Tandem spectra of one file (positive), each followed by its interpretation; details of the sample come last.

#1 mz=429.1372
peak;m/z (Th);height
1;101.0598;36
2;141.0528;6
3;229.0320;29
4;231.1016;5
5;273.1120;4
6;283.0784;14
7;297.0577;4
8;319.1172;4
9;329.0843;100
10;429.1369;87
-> Precursor loses C6H10O4 to 283.0784. By mass alone: 101.0598 C5H9O2+. No formula scored well. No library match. Elutes at 6.8 min.

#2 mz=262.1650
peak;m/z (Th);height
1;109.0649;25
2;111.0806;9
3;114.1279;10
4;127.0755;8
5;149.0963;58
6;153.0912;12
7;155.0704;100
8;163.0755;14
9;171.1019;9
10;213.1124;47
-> Likely formula C12H20O5 ([M+NH4]+, ion C12H24NO5+). Elutes at 6.5 min.
Peak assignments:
  213.1124 C11H17O4+ (loss of CH7NO)
  171.1019 C9H15O3+ (loss of C3H9NO2)
  163.0755 C10H11O2+ (loss of C2H13NO3)
  153.0912 C9H13O2+ (loss of C3H11NO3)
  149.0963 C10H13O+ (loss of C2H11NO4)
  127.0755 C7H11O2+ (loss of C5H13NO3)
  111.0806 C7H11O+ (loss of C5H13NO4)
  109.0649 C7H9O+ (loss of C5H15NO4)

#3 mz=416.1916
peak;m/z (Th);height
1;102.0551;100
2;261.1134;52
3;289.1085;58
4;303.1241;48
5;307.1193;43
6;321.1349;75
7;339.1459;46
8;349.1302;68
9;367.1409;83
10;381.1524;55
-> Composition C19H30NO9+; not identified further. Elutes at 6.5 min.

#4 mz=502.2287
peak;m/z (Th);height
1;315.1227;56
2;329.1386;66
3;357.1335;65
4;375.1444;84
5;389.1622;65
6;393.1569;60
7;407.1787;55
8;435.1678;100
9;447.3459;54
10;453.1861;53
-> Ion formula probably C23H36NO11+. Another ion of the same compound would help confirm this. Elutes at 6.7 min.

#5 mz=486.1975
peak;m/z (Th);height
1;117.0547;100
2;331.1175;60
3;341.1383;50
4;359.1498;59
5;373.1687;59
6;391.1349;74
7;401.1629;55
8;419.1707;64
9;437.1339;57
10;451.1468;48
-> Ion formula probably C22H32NO11+. Elutes at 6.5 min.

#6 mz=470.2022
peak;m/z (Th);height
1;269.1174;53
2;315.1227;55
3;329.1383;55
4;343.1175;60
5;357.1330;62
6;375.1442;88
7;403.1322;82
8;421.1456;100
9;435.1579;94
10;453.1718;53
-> Likely formula C22H28O10 ([M+NH4]+, ion C22H32NO10+). Elutes at 6.6 min.
Peak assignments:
  375.1442 C20H23O7+ (loss of C2H9NO3)
  357.1330 C20H21O6+ (loss of C2H11NO4)
  343.1175 C19H19O6+ (loss of C3H13NO4)
  329.1383 C19H21O5+ (loss of C3H11NO5)

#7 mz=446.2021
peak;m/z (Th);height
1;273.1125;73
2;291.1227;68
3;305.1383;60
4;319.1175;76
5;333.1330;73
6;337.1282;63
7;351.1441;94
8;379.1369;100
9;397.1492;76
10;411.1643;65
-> Composition C20H32NO10+; not identified further. Elutes at 6.7 min.
Peak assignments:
  411.1643 C20H27O9+ (loss of H2O + NH3)
  397.1492 C19H25O9+ (loss of CH7NO)
  351.1441 C18H23O7+ (loss of C2H9NO3)
  337.1282 C17H21O7+ (loss of C3H11NO3)
  333.1330 C18H21O6+ (loss of C2H11NO4)
  319.1175 C17H19O6+ (loss of C3H13NO4)
  305.1383 C17H21O5+ (loss of C3H11NO5)

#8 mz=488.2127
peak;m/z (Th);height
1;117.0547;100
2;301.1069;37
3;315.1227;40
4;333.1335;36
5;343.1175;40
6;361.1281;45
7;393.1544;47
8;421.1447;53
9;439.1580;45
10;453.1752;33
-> Likely formula C22H30O11 ([M+NH4]+, ion C22H34NO11+). Elutes at 6.8 min.

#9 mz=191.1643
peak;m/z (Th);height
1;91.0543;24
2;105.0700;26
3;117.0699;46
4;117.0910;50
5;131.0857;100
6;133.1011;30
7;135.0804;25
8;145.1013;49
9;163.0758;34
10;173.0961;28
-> Likely formula C10H22O3 ([M+H]+, ion C10H23O3+). Some main peaks are unassigned, so the spectrum may be mixed. Elutes at 6.7 min.

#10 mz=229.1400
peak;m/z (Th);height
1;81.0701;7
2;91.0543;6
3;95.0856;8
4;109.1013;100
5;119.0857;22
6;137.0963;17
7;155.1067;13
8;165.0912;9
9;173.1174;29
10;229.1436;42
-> No formula scored well. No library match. Elutes at 6.6 min.

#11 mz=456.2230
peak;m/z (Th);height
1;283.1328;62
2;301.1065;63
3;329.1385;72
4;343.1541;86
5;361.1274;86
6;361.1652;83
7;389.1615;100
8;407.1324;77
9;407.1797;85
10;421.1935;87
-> Likely formula C22H30O9 ([M+NH4]+, ion C22H34NO9+). Elutes at 6.8 min.

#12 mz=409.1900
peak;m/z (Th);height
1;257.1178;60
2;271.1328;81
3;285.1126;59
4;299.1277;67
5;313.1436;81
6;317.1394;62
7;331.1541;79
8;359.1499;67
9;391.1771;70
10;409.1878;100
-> Likely calcium adduct ion: CaC17H36NO5Cl+. Elutes at 6.8 min.

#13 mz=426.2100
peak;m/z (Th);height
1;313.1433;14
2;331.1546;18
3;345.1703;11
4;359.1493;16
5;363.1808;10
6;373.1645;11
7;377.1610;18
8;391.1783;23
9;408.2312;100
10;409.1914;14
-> No formula scored well. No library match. Elutes at 6.7 min.

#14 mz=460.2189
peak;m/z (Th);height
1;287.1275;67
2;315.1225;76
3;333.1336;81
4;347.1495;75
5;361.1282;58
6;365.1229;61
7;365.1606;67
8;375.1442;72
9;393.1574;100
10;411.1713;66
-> Likely formula C21H30O10 ([M+NH4]+, ion C21H34NO10+). Elutes at 6.5 min.

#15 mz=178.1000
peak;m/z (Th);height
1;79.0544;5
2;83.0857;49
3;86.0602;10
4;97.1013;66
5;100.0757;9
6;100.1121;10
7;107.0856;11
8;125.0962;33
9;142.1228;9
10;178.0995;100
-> [M+H]+ of C8H16ClNO; best candidate, uncertain: 8-chlorooctanamide, NC(=O)CCCCCCCCl. Likely class: Fatty Acyls. Elutes at 6.6 min.
Chance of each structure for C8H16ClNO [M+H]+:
  8-chlorooctanamide, NC(=O)CCCCCCCCl 0.64
  none of these 0.36
Peak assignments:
  178.0995 C8H17ClNO+ precursor
  142.1228 C8H16NO+ (loss of HCl)
  100.1121 C6H14N+ (loss of C2H3ClO)
  100.0757 C5H10NO+ (loss of C3H7Cl)
  97.1013 C7H13+ (loss of CH4ClNO)
  86.0602 C4H8NO+ (loss of C4H9Cl)
  83.0857 C6H11+ (loss of C2H6ClNO)
  79.0544 C6H7+ (loss of C2H10ClNO)

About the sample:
Source given for the study: environmental samples
MS platform: Q Exactive
Sample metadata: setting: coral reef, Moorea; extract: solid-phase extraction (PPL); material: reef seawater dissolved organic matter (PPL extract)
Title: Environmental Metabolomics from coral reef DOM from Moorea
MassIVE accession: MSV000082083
